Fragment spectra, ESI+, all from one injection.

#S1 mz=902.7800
(95.085,840) C7H11+
(105.070,586) C8H9+
(107.085,444) C8H11+
(109.101,538) C8H13+
(117.070,579) C9H9+
(119.085,755) C9H11+
(121.101,554) C9H13+
(131.085,778) C10H11+
(133.101,625) C10H13+
(145.101,478) C11H13+
(159.116,448) C12H15+
(201.164,792) C15H21+
(299.258,521) C18H35O3+
(583.473,999)
Result: The ion is C56H104NO7+. This scan alone may not settle the call. Confidence 0.97. The spectrum may be mixed. Retention time: 19.9 min. CE 30.

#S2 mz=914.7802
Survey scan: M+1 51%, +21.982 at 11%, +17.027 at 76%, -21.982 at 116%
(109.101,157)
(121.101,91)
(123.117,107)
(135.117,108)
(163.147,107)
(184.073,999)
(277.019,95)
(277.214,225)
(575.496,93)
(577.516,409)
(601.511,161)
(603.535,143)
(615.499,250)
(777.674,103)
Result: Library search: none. No confident formula. Small ions: 135.117 C10H15+, 121.101 C9H13+, 109.101 C8H13+. Retention time: 19.9 min. CE 30.

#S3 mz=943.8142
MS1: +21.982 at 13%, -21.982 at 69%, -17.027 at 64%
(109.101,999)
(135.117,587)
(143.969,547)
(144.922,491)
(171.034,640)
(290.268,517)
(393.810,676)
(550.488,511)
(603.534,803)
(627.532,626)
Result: Ion formula probably C59H108NO7+. What was isolated is the M+1 isotope of that ion. Confidence 0.90. Retention time: 19.9 min. CE 30.

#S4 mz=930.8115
(105.070,453) C8H9+
(109.101,812) C8H13+
(117.070,414) C9H9+
(119.086,414) C9H11+
(121.101,536) C9H13+
(131.086,811) C10H11+
(133.101,502) C10H13+
(135.117,727) C10H15+
(145.101,472) C11H13+
(201.165,565)
(325.271,394)
(591.534,547) C38H71O4+
(613.524,479)
(617.543,999)
Result: The ion is C58H108NO7+. This scan alone may not settle the call. Confidence 0.91. The spectrum may be mixed. Retention time: 19.9 min. CE 30.

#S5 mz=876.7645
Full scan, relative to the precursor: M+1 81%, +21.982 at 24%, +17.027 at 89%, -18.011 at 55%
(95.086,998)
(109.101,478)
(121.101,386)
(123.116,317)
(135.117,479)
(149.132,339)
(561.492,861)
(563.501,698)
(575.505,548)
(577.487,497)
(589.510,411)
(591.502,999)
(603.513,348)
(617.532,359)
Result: The ion is C54H102NO7+. Retention time: 19.9 min. CE 30.

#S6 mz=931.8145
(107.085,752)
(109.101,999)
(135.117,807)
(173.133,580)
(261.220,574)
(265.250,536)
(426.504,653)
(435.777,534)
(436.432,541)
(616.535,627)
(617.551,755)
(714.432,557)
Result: Ion formula probably C58H108NO7+. The spectrum may be mixed. Retention time: 19.9 min. CE 30.

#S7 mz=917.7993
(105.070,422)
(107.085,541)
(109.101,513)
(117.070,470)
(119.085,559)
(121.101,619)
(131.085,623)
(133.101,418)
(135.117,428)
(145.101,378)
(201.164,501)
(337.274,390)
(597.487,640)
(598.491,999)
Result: Ion formula probably C57H106NO7+. What was isolated is the M+1 isotope of that ion. Confidence 0.72. The spectrum may be mixed. Retention time: 19.9 min. CE 30.

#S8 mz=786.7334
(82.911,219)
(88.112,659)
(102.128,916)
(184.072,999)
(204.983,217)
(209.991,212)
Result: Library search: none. No confident formula. Small ions: 102.128 C6H16N+, 88.112 C5H14N+. The spectrum may be mixed. Retention time: 19.9 min. CE 30.

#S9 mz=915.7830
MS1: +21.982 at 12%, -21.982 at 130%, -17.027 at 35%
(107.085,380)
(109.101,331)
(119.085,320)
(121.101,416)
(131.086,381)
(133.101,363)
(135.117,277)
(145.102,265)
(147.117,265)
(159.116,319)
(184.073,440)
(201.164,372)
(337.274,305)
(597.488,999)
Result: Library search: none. No confident formula. Small ions: 159.116 C12H15+, 133.101 C10H13+, 131.086 C10H11+, 121.101 C9H13+, 119.085 C9H11+, 109.101 C8H13+, 107.085 C8H11+. Retention time: 19.9 min. CE 30.

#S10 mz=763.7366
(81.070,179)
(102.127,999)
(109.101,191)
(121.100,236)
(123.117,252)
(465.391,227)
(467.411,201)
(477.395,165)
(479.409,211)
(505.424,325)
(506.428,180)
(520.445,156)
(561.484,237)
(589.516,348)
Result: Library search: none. No confident formula. Small ions: 123.117 C9H15+, 121.100 C9H13+, 109.101 C8H13+, 102.127 C6H16N+, 81.070 C6H9+. The spectrum may be mixed. Retention time: 19.9 min. CE 30.

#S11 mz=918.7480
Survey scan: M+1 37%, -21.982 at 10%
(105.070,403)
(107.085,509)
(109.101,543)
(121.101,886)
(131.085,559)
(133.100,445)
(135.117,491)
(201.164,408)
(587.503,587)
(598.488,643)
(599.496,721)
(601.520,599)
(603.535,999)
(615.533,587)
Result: Ion formula probably C59H98NO6+. What was isolated is the M+2 isotope of that ion. Confidence 0.58. Retention time: 19.9 min. CE 30.

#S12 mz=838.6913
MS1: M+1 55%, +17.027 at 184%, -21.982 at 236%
(95.085,999) C7H11+
(109.101,624) C8H13+
(324.179,697)
(325.276,703) C23H35N+•
(519.440,851) C33H59O4+
(801.261,710)
Result: Ion formula probably C53H92NO6+. Confidence 0.55. Retention time: 19.9 min. CE 30.

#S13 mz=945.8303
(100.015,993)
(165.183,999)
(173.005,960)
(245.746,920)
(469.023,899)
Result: Ion formula probably C59H110NO7+. What was isolated is the M+1 isotope of that ion. The spectrum may be mixed. Retention time: 19.9 min. CE 30.

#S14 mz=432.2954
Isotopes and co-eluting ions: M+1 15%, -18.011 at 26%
(74.097,107) C4H12N+
(88.112,999) C5H14N+
(102.128,194) C6H16N+
(119.086,100) C9H11+
Result: Ion formula probably C22H42NO7+. Confidence 0.72. Retention time: 19.9 min. CE 30.
Chance of each structure for C22H38O7 [M+NH4]+: Ascorbyl palmitate, CCCCCCCCCCCCCCCC(=O)OCC(O)C1OC(=O)C(O)=C1O, p=14%; none of these, p=86%

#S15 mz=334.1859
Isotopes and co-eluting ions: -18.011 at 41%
(97.065,999) C6H9O+
(115.076,658) C6H11O2+
(159.872,442)
(159.895,565)
(163.831,577)
Result: Ion formula probably C15H28NO7+. This scan alone may not settle the call. Confidence 0.88. Retention time: 19.9 min. CE 30.

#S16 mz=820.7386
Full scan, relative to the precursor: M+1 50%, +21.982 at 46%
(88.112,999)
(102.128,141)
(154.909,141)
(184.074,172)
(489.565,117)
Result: Ion formula probably C51H98NO6+. Likely class: Glycerolipids. Confidence 0.87. Retention time: 19.9 min. CE 30.

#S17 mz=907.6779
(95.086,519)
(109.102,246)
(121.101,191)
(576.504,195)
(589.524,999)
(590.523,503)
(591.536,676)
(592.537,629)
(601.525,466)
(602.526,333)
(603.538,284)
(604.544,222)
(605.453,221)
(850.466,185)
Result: Ion formula probably C58H92NaO6+. Another ion of the same compound would help confirm this. The spectrum may be mixed. Retention time: 19.9 min. CE 30.

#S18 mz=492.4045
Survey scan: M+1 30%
(78.957,25)
(88.112,83) C5H14N+
(102.127,999) C6H16N+
Result: Ion formula probably C30H54NO4+. This scan alone may not settle the call. Confidence 0.76. Retention time: 19.9 min. CE 30.

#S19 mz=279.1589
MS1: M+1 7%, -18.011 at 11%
(51.905,69)
(149.023,999) C8H5O3+
(235.252,81)
Result: Ion formula probably C16H23O4+. Confidence 0.89. Retention time: 19.9 min. CE 30.
Chance of each structure for C16H22O4 [M+H]+: Dibutyl phthalate, CCCCOC(=O)c1ccccc1C(=O)OCCCC, p=26%; Diisobutyl phthalate, CC(C)COC(=O)c1ccccc1C(=O)OCC(C)C, p=5%; Octyl hydrogen phthalate, CCCCCCCCOC(=O)c1ccccc1C(=O)O, p=4%; none of these, p=65%

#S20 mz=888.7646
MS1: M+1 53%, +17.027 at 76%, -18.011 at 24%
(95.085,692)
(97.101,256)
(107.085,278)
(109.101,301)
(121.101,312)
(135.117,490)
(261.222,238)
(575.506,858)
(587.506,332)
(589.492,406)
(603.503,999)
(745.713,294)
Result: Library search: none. No confident formula. Small ions: 121.101 C9H13+, 109.101 C8H13+, 107.085 C8H11+, 97.101 C7H13+, 95.085 C7H11+. Retention time: 19.9 min. CE 30.

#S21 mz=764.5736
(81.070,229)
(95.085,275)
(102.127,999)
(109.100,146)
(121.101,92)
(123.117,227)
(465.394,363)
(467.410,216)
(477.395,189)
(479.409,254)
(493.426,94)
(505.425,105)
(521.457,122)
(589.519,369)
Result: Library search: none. No confident formula. Small ions: 123.117 C9H15+, 121.101 C9H13+, 102.127 C6H16N+, 95.085 C7H11+, 81.070 C6H9+. The spectrum may be mixed. Retention time: 19.9 min. CE 30.

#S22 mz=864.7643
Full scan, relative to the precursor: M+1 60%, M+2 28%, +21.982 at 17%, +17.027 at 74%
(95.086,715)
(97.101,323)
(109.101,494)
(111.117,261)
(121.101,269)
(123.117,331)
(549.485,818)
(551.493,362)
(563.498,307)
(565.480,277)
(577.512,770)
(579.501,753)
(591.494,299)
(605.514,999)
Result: Ion formula probably C53H102NO7+. Retention time: 19.9 min. CE 30.

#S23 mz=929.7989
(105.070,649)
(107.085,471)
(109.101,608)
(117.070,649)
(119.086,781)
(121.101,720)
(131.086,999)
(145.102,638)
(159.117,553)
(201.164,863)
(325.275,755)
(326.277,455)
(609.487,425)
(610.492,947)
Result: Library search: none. No confident formula. Small ions: 159.117 C12H15+, 131.086 C10H11+, 121.101 C9H13+, 119.086 C9H11+, 117.070 C9H9+, 109.101 C8H13+, 107.085 C8H11+, 105.070 C8H9+. The spectrum may be mixed. Retention time: 19.9 min. CE 30.

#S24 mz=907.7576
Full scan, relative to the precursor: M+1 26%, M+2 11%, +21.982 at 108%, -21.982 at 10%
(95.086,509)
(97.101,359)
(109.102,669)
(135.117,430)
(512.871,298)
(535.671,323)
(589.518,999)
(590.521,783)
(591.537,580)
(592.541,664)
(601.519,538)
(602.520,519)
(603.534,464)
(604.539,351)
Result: The ion is C58H100NO6+. What was isolated is the M+1 isotope of that ion. Confidence 0.91. Retention time: 19.9 min. CE 30.

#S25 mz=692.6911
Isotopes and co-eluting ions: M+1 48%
(88.112,999)
(102.128,465)
(111.905,346)
(192.243,350)
(250.253,438) C17H32N+
(618.081,459)
Result: The ion is C45H90NO3+. This scan alone may not settle the call. Confidence 0.92. Retention time: 19.9 min. CE 30.

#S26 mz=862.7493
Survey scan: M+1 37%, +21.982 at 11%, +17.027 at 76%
(95.085,701) C7H11+
(102.128,999)
(109.101,380) C8H13+
(135.117,417) C10H15+
(179.036,307)
(197.191,295)
(522.143,301)
(575.503,655) C37H67O4+
(589.526,532)
(631.597,339)
(756.073,321)
Result: Ion formula probably C53H100NO7+. This scan alone may not settle the call. Confidence 0.81. Retention time: 19.9 min. CE 30.

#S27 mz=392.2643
(57.070,104) C4H9+
(71.085,159) C5H11+
(72.089,30)
(74.097,33)
(88.112,152) C5H14N+
(149.023,999) C8H5O3+
(150.027,423)
(167.034,116) C8H7O4+
(167.864,25)
(168.037,40)
(226.224,26)
Result: Ion formula probably C19H38NO7+. Another ion of the same compound would help confirm this. Confidence 0.67. The spectrum may be mixed. Retention time: 19.9 min. CE 30.

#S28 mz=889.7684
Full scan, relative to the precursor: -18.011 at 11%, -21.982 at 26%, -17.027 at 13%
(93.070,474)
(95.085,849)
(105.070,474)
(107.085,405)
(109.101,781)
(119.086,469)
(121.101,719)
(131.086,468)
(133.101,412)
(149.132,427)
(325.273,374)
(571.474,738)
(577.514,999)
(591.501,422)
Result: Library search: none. No confident formula. Small ions: 149.132 C11H17+, 133.101 C10H13+, 109.101 C8H13+, 107.085 C8H11+, 105.070 C8H9+, 95.085 C7H11+, 93.070 C7H9+. Retention time: 19.9 min. CE 30.

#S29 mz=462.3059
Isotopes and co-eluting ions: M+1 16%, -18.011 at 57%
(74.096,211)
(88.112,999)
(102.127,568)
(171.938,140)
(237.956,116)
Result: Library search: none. Formula candidates: C23H44NO8+ (score 0.77, explains 76%). Small ions: 102.127 C6H16N+, 88.112 C5H14N+, 74.096 C4H12N+. Retention time: 19.9 min. CE 30.

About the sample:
Source: Caenorhabditis elegans
MS platform: Thermo Orbitrap ID-X Tribrid
Study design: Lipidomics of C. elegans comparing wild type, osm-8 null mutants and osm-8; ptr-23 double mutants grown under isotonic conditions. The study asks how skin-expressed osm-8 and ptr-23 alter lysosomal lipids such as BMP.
Method: positive mode lipidomics, C18
Genotype: wild type
Medium: NGM plates with OP50, 51 mM NaCl
Material: whole worms (day 1 adults)
Time: day 1 adult
Dataset: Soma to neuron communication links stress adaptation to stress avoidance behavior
